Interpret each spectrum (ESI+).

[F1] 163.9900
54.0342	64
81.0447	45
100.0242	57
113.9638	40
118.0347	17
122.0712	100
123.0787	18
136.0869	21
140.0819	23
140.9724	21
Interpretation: No confident formula. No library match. tR 11.9 min.

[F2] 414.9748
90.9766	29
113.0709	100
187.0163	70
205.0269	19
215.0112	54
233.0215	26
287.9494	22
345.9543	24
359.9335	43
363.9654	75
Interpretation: By mass alone: 113.0709 C5H9N2O+. Formula candidates: C12H13Cl2N2O8S+ (score 0.08, explains 89%). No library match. tR 12.0 min.

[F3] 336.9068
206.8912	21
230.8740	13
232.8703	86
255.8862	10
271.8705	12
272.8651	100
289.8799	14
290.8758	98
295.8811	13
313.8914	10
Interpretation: Reads as inorganic or metal-containing ion. tR 12.0 min.

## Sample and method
Species: Panthera leo
Mass spectrometer: Q Exactive
Sample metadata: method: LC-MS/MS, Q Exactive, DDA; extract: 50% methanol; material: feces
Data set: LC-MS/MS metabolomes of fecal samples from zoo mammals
